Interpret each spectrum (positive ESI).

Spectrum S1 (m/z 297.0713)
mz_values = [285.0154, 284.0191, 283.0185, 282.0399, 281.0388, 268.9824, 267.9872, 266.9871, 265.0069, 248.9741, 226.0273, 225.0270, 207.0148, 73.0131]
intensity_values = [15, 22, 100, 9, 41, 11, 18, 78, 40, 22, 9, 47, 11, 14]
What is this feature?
Reads as metal adduct ion. Retention 5.3 min.

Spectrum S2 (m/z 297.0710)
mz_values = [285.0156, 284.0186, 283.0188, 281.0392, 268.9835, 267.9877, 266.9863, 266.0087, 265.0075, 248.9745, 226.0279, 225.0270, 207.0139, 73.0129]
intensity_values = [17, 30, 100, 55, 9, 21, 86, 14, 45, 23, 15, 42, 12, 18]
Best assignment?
Reads as metal adduct ion. Retention 6.3 min.

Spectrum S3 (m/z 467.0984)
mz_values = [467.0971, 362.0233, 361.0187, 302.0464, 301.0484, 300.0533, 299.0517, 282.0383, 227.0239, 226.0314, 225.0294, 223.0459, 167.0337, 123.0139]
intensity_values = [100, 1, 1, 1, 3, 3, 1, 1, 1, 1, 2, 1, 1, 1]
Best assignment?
No annotation. Retention 7.3 min.

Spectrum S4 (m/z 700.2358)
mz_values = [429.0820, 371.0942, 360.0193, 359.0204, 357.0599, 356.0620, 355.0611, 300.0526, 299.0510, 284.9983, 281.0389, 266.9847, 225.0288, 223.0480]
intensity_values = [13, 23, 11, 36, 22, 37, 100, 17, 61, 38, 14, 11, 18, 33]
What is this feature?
Tentative formulas, best first: C33H38N3O14+ 0.15. Retention 8.0 min.

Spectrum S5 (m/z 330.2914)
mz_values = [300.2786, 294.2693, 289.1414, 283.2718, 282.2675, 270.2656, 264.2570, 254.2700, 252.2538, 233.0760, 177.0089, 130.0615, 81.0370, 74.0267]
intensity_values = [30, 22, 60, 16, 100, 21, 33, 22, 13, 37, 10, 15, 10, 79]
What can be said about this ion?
Mass differences fit 2 H2O to 294.2693. Retention 5.0 min.

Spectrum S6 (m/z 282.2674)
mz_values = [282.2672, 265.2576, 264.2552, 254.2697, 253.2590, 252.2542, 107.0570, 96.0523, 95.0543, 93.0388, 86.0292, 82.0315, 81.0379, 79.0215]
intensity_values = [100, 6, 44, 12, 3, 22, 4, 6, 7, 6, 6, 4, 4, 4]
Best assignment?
Mass differences fit H2O to 264.2552. Retention 4.7 min.

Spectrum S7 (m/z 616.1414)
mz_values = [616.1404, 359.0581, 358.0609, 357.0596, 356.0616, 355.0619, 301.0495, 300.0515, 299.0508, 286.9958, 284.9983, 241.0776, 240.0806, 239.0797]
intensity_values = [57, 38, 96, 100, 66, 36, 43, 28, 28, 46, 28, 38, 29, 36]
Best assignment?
Tentative formulas, best first: C20H31N3O17P+ 0.08. Retention 8.3 min.

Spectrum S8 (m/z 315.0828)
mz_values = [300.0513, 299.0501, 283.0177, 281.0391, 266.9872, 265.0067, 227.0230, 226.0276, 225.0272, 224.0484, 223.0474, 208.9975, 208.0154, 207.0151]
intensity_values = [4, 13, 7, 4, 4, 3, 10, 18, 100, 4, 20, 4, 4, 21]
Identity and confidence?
Tentative formulas, best first: C12H15N2O8+ 0.24. Retention 4.8 min.

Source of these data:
MS platform: impact HD
Material: EQPQKE standard mix
Run type: standard
Data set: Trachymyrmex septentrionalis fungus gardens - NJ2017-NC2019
